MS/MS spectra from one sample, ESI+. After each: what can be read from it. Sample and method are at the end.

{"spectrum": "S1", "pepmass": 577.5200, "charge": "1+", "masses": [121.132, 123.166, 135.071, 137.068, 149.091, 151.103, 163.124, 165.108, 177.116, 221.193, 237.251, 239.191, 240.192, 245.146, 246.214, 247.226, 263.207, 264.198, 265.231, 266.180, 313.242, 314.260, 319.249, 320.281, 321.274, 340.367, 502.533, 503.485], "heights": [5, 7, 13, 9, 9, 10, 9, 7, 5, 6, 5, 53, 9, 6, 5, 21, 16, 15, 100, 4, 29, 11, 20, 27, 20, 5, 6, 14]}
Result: Composition C37H69O4+; not identified further. A better scan would help confirm this. Retention 27.8 min.

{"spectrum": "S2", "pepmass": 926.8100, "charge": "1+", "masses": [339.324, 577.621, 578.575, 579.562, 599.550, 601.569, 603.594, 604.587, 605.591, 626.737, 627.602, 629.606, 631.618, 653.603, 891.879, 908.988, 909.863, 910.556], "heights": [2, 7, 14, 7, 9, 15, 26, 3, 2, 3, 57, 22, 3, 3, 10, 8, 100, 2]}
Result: Composition C59H106NO6+; not identified further. What was isolated is the M+2 isotope of that ion. Retention 27.8 min.

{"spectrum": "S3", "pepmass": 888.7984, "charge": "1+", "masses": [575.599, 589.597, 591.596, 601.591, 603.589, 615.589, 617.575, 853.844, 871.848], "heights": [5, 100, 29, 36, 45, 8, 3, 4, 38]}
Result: Composition C56H106NO6+; not identified further. A better scan would help confirm this. Retention 27.9 min.

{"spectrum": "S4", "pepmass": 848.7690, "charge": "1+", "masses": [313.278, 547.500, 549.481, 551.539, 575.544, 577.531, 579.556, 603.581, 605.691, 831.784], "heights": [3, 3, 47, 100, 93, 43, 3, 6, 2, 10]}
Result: Best ion formula, uncertain: C53H102NO6+. A better scan would help confirm this. Retention 27.9 min.

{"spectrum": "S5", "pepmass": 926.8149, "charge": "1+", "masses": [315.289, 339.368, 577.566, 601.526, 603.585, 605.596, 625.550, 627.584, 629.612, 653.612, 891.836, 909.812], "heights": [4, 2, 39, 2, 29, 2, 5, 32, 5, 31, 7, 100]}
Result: Composition C59H108NO6+; not identified further. Class: Glycerolipids. A better scan would help confirm this. (p = 0.98). Retention 27.9 min.
Peak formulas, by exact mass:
  909.812 = C59H107NO5+•
  653.612 = C44H79NO2+•
  603.585 = C44H75+

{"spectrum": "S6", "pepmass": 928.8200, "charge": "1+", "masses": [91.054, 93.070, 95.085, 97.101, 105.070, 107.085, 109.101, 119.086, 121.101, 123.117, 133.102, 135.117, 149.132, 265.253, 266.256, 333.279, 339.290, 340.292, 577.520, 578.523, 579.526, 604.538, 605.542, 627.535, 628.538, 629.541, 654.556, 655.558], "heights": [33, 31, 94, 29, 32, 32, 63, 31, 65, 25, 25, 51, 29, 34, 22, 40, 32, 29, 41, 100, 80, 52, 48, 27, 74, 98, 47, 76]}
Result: Composition C59H108NO6+; not identified further. Class: Glycerolipids. What was isolated is the M+2 isotope of that ion. (p = 0.96). Retention 27.9 min.

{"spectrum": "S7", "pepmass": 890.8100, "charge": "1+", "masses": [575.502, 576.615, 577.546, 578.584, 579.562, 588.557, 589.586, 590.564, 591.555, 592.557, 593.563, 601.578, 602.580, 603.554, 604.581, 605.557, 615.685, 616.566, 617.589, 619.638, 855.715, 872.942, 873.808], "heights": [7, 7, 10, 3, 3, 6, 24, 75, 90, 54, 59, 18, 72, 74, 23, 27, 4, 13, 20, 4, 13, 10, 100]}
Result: Best ion formula, uncertain: C56H106NO6+. What was isolated is the M+2 isotope of that ion. Retention 28.0 min.

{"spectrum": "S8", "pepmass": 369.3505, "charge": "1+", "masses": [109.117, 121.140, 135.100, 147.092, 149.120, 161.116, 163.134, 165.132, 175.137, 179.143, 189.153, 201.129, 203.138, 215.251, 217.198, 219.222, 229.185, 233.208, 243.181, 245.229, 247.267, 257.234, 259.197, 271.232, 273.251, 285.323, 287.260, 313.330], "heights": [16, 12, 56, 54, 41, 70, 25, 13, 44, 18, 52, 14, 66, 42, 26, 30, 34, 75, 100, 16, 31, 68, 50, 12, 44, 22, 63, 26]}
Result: Composition C27H45+; not identified further. A better scan would help confirm this. Much of the strong signal is not assigned to this ion. Retention 28.0 min.

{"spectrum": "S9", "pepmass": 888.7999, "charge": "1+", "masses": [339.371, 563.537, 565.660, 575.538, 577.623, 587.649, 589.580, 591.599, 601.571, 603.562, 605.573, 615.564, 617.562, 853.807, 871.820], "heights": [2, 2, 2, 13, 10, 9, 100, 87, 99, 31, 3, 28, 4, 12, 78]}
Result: Best ion formula, uncertain: C56H106NO6+. Retention 28.0 min.

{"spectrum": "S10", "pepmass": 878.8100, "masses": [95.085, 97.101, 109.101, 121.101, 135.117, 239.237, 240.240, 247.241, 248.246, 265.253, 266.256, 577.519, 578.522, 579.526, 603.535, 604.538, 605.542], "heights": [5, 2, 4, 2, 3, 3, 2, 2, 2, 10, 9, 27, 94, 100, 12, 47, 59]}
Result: Best ion formula, uncertain: C55H106NO6+. What was isolated is the M+2 isotope of that ion. Retention 28.1 min.

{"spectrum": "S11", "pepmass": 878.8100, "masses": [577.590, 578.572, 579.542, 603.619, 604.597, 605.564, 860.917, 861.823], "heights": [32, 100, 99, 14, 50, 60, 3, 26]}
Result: Best ion formula, uncertain: C55H106NO6+. What was isolated is the M+2 isotope of that ion. Retention 28.1 min.

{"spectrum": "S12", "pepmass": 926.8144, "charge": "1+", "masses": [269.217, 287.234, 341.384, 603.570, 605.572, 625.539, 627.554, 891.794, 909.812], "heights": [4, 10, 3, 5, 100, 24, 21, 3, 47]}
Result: Best ion formula, uncertain: C59H108NO6+. (p = 0.80). Retention 28.1 min.
Peak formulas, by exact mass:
  909.812 = C59H107NO5+•
  627.554 = C38H75O6+
  625.539 = C38H73O6+
  603.570 = C40H75O3+

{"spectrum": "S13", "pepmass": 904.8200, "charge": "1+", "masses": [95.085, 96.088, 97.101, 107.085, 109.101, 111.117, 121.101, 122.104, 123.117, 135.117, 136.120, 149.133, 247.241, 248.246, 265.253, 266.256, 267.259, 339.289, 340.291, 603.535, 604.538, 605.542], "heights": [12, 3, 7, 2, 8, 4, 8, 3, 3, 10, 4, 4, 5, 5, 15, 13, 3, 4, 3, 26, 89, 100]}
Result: Composition C57H108NO6+; not identified further. What was isolated is the M+2 isotope of that ion. Retention 28.1 min.

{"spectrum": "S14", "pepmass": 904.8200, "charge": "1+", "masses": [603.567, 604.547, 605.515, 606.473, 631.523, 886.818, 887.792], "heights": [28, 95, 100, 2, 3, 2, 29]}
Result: Best ion formula, uncertain: C57H108NO6+. What was isolated is the M+2 isotope of that ion. (p = 0.70). Retention 28.1 min.

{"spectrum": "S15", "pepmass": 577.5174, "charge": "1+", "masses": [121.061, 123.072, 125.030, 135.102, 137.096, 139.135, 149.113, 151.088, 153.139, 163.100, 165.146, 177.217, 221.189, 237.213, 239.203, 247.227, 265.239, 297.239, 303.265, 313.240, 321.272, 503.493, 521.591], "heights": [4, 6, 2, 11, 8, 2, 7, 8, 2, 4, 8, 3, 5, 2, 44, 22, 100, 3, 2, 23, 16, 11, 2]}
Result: Composition C37H69O4+; not identified further. A better scan would help confirm this. Retention 28.1 min.

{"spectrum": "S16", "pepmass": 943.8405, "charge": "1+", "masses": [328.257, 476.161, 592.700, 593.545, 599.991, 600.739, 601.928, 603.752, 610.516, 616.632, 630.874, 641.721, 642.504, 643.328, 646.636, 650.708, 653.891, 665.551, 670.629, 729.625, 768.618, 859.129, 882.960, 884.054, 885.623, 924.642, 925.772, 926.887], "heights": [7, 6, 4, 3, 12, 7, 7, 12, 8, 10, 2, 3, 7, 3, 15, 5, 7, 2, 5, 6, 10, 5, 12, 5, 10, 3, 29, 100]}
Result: Best ion formula, uncertain: C59H111N2O6+. Another ion of the same compound would help confirm this. Much of the strong signal is not assigned to this ion. Retention 28.1 min.

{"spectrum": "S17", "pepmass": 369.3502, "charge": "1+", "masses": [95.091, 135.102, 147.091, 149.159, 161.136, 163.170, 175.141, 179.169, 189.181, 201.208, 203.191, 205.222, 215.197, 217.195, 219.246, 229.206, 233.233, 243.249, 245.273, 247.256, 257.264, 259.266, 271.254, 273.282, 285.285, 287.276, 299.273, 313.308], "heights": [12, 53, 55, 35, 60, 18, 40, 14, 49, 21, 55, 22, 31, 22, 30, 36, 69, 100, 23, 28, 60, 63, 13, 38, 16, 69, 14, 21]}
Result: Best ion formula, uncertain: C27H45+. A better scan would help confirm this. Much of the strong signal is not assigned to this ion. Retention 28.2 min.

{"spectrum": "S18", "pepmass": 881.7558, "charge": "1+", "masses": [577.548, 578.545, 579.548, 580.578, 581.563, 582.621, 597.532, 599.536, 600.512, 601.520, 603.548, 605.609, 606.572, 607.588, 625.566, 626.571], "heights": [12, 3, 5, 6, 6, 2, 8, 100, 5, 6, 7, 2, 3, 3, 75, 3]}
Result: Likely formula C55H102O6 ([M+Na]+, ion C55H102NaO6+). Class: Glycerolipids. A better scan would help confirm this. (p = 0.90). Retention 28.2 min.
Peak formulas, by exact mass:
  603.548 = C41H72NaO+
  601.520 = C39H69O4+
  599.536 = C38H72NaO3+

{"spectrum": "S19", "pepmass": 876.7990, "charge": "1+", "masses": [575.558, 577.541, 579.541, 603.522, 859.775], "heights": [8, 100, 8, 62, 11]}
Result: Best ion formula, uncertain: C55H106NO6+. (p = 0.74). Retention 28.2 min.
Peak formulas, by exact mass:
  859.775 = C55H103O6+ (NH3 lost)
  603.522 = C38H69NO4+•

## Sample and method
Mass spectrometer: LTQ Velos ETD
Study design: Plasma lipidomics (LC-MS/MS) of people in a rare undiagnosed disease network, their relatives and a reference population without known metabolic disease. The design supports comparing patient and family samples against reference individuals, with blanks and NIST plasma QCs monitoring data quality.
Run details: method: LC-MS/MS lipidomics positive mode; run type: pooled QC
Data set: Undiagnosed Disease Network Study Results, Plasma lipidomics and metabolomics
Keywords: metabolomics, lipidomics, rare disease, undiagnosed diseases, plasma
